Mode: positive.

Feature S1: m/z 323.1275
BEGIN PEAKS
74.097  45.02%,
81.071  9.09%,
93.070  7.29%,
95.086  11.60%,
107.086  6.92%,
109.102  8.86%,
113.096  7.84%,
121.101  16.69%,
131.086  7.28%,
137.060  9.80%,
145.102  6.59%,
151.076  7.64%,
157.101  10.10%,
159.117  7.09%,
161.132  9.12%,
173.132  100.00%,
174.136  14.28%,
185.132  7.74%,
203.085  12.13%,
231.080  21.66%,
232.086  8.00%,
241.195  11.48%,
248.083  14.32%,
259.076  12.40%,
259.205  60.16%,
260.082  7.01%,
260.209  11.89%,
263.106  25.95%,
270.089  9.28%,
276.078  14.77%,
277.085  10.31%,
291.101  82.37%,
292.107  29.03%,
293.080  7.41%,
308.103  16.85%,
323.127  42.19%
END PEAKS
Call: The ion is C20H19O4+. RT = 6.9 min

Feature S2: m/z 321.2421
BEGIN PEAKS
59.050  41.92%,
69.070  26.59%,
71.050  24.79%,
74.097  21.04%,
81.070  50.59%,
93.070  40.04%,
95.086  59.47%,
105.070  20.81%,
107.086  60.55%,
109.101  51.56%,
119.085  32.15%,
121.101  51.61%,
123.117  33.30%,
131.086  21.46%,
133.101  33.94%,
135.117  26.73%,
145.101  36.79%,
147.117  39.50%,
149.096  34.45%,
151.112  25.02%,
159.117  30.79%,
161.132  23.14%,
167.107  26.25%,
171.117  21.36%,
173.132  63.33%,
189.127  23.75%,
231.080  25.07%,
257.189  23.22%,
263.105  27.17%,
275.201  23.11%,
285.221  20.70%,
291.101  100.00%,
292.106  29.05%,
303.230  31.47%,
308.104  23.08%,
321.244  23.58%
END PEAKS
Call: Likely formula C20H32O3 ([M+H]+, ion C20H33O3+). RT = 6.9 min.
Peaks: 59.050 C3H7O+; 69.070 C5H9+; 71.050 C4H7O+; 81.070 C6H9+; 93.070 C7H9+; 95.086 C7H11+; 105.070 C8H9+; 107.086 C8H11+; 109.101 C8H13+; 119.085 C9H11+; 151.112 C10H15O+; 161.132 C12H17+; 167.107 C10H15O2+; 189.127 C13H17O+; 275.201 C18H27O2+ (loss of C2H6O); 321.244 C20H33O3+ precursor
Ranked candidates for C20H32O3 [M+H]+: CC12CCC(O)C(C)(C)C1CCC1=C2CCC2(C)C(O)COC12 4%; Mutiline, C=CC1(C)CC(O)C2(C)C(C)CCC3(CCC(=O)C32)C(C)C1O 4%; CC(C)(O)C1=CC23CCC4C(C)(C)CCCC4(C)C2CC1OO3 3%; other 89%

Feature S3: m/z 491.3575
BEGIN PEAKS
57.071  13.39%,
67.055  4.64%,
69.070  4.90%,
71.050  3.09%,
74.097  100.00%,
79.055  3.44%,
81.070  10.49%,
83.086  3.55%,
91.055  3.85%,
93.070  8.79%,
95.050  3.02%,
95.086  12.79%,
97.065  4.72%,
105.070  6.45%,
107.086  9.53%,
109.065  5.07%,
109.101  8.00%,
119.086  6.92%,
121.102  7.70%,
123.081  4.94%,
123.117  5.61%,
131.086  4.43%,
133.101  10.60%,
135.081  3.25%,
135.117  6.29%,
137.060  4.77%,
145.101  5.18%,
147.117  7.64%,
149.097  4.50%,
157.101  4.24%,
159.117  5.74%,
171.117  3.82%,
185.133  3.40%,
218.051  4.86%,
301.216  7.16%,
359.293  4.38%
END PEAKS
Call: Fragments with one fitting formula: 119.086 C9H11+, 109.101 C8H13+, 109.065 C7H9O+, 107.086 C8H11+, 105.070 C8H9+, 95.086 C7H11+, 93.070 C7H9+, 81.070 C6H9+, 74.097 C4H12N+. RT = 6.9 min

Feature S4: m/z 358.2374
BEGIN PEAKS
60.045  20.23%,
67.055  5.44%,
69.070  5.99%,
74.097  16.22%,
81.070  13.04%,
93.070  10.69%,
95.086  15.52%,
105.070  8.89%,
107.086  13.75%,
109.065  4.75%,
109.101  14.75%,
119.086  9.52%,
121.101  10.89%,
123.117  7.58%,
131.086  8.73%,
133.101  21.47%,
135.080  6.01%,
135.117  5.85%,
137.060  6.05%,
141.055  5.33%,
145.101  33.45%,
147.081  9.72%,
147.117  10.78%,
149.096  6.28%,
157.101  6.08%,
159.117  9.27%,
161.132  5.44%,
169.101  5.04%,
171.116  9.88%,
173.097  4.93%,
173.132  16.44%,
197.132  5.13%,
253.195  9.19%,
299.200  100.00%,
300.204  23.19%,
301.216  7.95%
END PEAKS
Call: Tentative composition C22H32NO3+. RT = 6.9 min.
Peaks: 60.045 C2H6NO+; 67.055 C5H7+; 69.070 C5H9+; 74.097 C4H12N+; 81.070 C6H9+; 93.070 C7H9+; 95.086 C7H11+; 105.070 C8H9+; 107.086 C8H11+; 109.065 C7H9O+; 109.101 C8H13+; 119.086 C9H11+; 135.080 C9H11O+; 137.060 C8H9O2+; 141.055 C7H9O3+; 161.132 C12H17+; 169.101 C13H13+; 173.097 C12H13O+; 197.132 C15H17+; 253.195 C19H25+; 299.200 C20H27O2+ (loss of C2H5NO)

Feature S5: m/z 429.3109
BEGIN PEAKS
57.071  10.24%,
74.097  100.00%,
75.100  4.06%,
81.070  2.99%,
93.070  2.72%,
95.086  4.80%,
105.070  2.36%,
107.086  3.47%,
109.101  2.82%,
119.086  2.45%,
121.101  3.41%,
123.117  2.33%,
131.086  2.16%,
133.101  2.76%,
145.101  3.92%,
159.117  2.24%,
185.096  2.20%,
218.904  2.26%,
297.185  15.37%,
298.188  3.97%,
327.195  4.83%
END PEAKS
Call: Candidate ion formulas, none certain: C26H41N2O3+ (77% of fragment height). If right, neutral C26H40N2O3, [M+H]+. Assuming C26H41N2O3+: peaks explained: 297.185 C20H25O2+, 95.086 C7H11+, 74.097 C4H12N+, 57.071 C4H9+. RT = 7.0 min

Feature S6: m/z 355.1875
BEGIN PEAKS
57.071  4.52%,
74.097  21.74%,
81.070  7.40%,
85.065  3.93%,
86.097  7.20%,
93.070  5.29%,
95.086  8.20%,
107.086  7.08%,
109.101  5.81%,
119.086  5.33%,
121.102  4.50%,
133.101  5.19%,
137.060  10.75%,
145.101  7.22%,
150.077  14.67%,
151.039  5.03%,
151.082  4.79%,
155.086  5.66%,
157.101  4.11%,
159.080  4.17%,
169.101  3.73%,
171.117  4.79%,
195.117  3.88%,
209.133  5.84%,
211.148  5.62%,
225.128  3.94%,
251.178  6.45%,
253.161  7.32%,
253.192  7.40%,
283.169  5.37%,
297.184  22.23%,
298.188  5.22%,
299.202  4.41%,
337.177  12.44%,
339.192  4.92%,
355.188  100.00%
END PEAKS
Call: Mass differences fit H2O to 337.177. Candidate ion formulas, none certain: C18H23N6O2+ (82% of fragment height). If right, neutral C18H22N6O2, [M+H]+. Assuming C18H23N6O2+: main product ions: 337.177 C18H21N6O+, 169.101 C13H13+, 159.080 C11H11O+, 155.086 C12H11+, 150.077 C6H8N5+, 137.060 C8H9O2+, 119.086 C9H11+, 109.101 C8H13+, 107.086 C8H11+, 95.086 C7H11+, 93.070 C7H9+, 86.097 C5H12N+, 85.065 C5H9O+, 81.070 C6H9+, 74.097 C4H12N+, 57.071 C4H9+. RT = 7.0 min

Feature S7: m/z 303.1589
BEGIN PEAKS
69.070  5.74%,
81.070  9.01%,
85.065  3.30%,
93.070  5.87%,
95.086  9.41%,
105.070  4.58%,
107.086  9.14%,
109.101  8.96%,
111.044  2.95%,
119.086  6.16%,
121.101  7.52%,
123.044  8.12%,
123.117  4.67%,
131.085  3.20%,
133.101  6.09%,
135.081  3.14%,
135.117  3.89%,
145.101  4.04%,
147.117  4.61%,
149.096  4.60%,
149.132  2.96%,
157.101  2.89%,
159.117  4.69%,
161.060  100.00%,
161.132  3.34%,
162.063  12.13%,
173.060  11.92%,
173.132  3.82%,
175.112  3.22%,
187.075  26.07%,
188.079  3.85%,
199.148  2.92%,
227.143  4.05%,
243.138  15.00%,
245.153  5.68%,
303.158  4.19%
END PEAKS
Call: Likely formula C18H22O4 ([M+H]+, ion C18H23O4+). RT = 7.0 min.
Peaks: 69.070 C5H9+; 81.070 C6H9+; 93.070 C7H9+; 95.086 C7H11+; 105.070 C8H9+; 107.086 C8H11+; 109.101 C8H13+; 119.086 C9H11+; 123.044 C7H7O2+; 161.060 C10H9O2+; 173.060 C11H9O2+; 187.075 C12H11O2+; 227.143 C16H19O+ (loss of C2H4O3); 243.138 C16H19O2+ (loss of C2H4O2); 245.153 C16H21O2+ (loss of C2H2O2); 303.158 C18H23O4+ precursor
Ranked candidates for C18H22O4 [M+H]+: COC(=O)C1(C)CCCC2(C)c3ccc(O)cc3C(=O)CC12 10%; COC(=O)C1(C)CCCC2(C)c3cc(O)c(O)cc3C=CC12 8%; COC(=O)C1(C)CCCC2(C)c3cc(O)ccc3C(=O)CC12 (in silico) 3%; other 79%

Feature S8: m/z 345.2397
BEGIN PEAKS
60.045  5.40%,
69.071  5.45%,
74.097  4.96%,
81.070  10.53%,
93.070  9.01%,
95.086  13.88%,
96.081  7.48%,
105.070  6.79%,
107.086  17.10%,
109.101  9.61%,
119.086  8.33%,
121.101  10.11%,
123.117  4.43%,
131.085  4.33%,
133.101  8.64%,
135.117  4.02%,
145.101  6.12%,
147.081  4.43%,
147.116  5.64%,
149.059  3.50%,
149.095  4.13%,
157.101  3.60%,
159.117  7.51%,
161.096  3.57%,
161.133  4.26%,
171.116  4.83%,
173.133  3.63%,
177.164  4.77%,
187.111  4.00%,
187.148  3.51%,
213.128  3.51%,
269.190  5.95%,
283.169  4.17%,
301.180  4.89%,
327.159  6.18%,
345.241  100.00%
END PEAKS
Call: Likely formula C20H34O3 ([M+Na]+, ion C20H34NaO3+). RT = 7.0 min.
Peaks: 69.071 C5H9+; 81.070 C6H9+; 93.070 C7H9+; 95.086 C7H11+; 105.070 C8H9+; 107.086 C8H11+; 109.101 C8H13+; 119.086 C9H11+; 149.059 C9H9O2+; 161.096 C11H13O+; 161.133 C12H17+; 177.164 C13H21+; 187.111 C13H15O+; 187.148 C14H19+; 345.241 C20H34NaO3+ precursor

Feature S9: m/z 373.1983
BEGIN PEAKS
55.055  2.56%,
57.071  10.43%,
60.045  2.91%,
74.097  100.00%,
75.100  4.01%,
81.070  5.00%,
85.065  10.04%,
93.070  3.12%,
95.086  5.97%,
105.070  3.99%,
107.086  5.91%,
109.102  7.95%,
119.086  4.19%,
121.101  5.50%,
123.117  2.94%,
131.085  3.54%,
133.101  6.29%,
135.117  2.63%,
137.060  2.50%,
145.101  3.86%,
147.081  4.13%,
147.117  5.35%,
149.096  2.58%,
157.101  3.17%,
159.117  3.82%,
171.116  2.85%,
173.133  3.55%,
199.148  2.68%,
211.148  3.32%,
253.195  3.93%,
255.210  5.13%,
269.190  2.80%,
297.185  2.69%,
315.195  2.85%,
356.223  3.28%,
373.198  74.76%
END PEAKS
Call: Likely formula C20H30O5 ([M+Na]+, ion C20H30NaO5+). Much of the strong signal is not assigned to this ion. RT = 7.1 min

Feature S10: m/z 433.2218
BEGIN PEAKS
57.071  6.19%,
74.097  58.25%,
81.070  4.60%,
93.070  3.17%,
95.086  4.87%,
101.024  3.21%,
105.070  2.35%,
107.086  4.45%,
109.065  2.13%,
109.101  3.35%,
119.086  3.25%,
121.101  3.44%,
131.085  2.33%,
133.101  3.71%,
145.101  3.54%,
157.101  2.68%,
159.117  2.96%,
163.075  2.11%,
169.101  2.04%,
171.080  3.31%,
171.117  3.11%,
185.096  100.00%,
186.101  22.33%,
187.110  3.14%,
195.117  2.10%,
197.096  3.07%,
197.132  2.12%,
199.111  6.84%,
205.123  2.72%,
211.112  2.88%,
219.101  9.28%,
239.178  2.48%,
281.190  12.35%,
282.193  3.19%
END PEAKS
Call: Likely formula C24H32O7 ([M+H]+, ion C24H33O7+). RT = 7.1 min.
Peaks: 57.071 C4H9+; 81.070 C6H9+; 95.086 C7H11+; 107.086 C8H11+; 185.096 C13H13O+; 199.111 C14H15O+; 219.101 C13H15O3+; 281.190 C20H25O+

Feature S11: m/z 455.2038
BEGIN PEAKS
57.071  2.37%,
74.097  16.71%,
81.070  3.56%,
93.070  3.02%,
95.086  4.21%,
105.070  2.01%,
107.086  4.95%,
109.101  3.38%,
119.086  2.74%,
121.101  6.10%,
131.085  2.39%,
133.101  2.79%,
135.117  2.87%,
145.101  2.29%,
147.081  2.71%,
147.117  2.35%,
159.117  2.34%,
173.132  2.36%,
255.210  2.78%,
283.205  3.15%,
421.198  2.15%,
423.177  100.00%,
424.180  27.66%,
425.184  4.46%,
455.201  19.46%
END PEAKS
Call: Tentative composition C24H32NaO7+. RT = 7.1 min

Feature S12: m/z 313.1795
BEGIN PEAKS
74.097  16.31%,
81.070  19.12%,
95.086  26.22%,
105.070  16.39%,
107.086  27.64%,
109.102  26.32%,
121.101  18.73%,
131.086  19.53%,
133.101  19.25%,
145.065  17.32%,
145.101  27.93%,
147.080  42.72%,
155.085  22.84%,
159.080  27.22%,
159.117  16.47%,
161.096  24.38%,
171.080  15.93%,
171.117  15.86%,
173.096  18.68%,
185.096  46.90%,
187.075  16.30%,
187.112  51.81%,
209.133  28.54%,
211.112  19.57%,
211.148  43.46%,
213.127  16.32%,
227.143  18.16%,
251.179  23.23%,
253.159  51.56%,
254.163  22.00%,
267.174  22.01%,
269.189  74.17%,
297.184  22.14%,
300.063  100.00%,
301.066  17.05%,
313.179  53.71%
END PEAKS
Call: The ion is C20H25O3+. RT = 7.1 min.
Peaks: 81.070 C6H9+; 95.086 C7H11+; 105.070 C8H9+; 107.086 C8H11+; 109.102 C8H13+; 145.065 C10H9O+; 155.085 C12H11+; 159.080 C11H11O+; 161.096 C11H13O+; 171.080 C12H11O+; 173.096 C12H13O+; 185.096 C13H13O+; 187.075 C12H11O2+; 187.112 C13H15O+; 209.133 C16H17+; 211.112 C15H15O+; 211.148 C16H19+; 213.127 C15H17O+; 227.143 C16H19O+ (loss of C4H6O2); 251.179 C19H23+ (loss of CH2O3); 253.159 C18H21O+ (loss of C2H4O2); 269.189 C19H25O+ (loss of CO2); 313.179 C20H25O3+ precursor

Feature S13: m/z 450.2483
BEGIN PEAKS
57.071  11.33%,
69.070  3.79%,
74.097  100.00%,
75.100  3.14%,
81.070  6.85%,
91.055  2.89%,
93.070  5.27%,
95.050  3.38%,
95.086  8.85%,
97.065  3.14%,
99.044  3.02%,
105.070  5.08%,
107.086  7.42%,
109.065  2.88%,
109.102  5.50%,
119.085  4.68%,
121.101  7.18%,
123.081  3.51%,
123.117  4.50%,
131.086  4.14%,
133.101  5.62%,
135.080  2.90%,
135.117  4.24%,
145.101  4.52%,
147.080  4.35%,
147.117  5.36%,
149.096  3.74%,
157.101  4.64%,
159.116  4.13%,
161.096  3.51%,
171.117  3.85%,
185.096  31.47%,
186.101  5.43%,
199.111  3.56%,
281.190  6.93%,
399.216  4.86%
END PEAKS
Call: Tentative composition C24H36NO7+. RT = 7.1 min.
Peaks: 57.071 C4H9+; 81.070 C6H9+; 93.070 C7H9+; 95.086 C7H11+; 105.070 C8H9+; 107.086 C8H11+; 109.102 C8H13+; 119.085 C9H11+; 185.096 C13H13O+; 281.190 C20H25O+

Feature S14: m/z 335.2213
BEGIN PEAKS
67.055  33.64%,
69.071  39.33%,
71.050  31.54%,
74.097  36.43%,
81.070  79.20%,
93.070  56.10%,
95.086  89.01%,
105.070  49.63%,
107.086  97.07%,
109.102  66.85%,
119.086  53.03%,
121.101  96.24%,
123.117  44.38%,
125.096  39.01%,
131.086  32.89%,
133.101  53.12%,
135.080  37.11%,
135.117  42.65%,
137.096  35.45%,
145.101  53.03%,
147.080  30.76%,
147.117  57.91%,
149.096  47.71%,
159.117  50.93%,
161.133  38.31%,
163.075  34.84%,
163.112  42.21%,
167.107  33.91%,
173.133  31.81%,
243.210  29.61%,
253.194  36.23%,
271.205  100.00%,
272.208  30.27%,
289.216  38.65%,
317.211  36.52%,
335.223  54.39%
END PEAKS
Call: Likely formula C20H30O4 ([M+H]+, ion C20H31O4+). RT = 7.1 min.
Peaks: 67.055 C5H7+; 69.071 C5H9+; 71.050 C4H7O+; 81.070 C6H9+; 93.070 C7H9+; 95.086 C7H11+; 105.070 C8H9+; 107.086 C8H11+; 109.102 C8H13+; 119.086 C9H11+; 125.096 C8H13O+; 135.080 C9H11O+; 137.096 C9H13O+; 161.133 C12H17+; 163.075 C10H11O2+; 163.112 C11H15O+; 167.107 C10H15O2+; 243.210 C18H27+ (loss of C2H4O4); 289.216 C19H29O2+ (loss of CH2O2); 317.211 C20H29O3+ (loss of H2O); 335.223 C20H31O4+ precursor

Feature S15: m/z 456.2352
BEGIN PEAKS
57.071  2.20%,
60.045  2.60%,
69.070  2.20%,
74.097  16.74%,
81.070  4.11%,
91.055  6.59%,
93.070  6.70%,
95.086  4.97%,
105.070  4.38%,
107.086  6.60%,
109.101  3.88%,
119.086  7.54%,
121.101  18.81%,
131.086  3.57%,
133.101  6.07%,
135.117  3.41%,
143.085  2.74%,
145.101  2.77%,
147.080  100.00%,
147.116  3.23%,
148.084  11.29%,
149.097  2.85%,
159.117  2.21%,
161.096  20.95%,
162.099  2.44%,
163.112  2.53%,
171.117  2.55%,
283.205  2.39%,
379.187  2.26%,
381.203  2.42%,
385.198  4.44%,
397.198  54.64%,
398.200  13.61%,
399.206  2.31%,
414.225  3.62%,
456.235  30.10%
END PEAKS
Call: Fragments with one fitting formula: 161.096 C11H13O+, 119.086 C9H11+, 107.086 C8H11+, 93.070 C7H9+, 91.055 C7H7+, 74.097 C4H12N+. Candidate ion formulas, none certain: C19H39NO9P+ (89% of fragment height); C24H35NNaO6+ (89% of fragment height). RT = 7.1 min

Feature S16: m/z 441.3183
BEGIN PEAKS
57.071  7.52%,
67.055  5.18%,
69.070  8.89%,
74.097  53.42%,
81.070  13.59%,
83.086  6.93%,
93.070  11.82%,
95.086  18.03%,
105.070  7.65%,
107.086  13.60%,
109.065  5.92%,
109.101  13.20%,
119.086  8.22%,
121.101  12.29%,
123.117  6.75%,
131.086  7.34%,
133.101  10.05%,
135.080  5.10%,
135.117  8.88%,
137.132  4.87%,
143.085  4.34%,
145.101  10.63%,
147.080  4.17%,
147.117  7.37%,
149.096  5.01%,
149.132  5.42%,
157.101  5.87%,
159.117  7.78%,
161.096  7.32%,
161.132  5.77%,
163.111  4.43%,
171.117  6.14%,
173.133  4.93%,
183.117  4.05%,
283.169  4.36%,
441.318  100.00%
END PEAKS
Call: Likely formula C23H46O6 ([M+Na]+, ion C23H46NaO6+). This ion alone may not settle the call. RT = 7.1 min.
Peaks: 57.071 C4H9+; 67.055 C5H7+; 69.070 C5H9+; 81.070 C6H9+; 83.086 C6H11+; 93.070 C7H9+; 95.086 C7H11+; 105.070 C8H9+; 107.086 C8H11+; 109.065 C7H9O+; 109.101 C8H13+; 119.086 C9H11+; 135.080 C9H11O+; 137.132 C10H17+; 143.085 C11H11+; 149.132 C11H17+; 161.096 C11H13O+; 161.132 C12H17+; 163.111 C11H15O+; 183.117 C14H15+; 441.318 C23H46NaO6+ precursor

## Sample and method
Source given for the study: environmental samples
Instrument: Q Exactive HF
Preparation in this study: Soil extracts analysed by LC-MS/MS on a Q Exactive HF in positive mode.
Sample metadata: material: forest soil; setting: forest; method: positive mode LC-MS/MS, Q Exactive HF
Project: Tuebingen Forest Soil Meta-Metabolome
MassIVE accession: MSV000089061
